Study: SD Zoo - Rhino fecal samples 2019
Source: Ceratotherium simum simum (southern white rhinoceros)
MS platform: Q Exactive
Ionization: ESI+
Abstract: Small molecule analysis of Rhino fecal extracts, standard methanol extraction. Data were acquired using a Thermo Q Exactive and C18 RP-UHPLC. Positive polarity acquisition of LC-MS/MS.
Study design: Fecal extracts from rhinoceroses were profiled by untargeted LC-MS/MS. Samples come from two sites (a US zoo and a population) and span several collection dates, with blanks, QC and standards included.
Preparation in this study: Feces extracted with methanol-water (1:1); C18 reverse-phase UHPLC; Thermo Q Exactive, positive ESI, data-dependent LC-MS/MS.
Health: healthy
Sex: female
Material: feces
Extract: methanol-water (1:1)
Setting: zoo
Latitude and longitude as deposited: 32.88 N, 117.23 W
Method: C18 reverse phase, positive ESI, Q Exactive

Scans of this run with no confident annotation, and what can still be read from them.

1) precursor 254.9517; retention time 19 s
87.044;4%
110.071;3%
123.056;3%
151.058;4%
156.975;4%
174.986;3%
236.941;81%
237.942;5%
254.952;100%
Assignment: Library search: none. Formula: undetermined. Mass differences fit H2O to 236.941.

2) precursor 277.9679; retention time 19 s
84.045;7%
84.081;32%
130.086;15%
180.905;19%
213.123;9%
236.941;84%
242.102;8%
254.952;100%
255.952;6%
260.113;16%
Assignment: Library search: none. Formula: undetermined.

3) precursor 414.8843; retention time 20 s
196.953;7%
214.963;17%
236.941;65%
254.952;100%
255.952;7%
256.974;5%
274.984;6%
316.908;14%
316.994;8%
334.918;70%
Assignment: Reads as inorganic or metal-containing ion. Estimated probability 0.80.
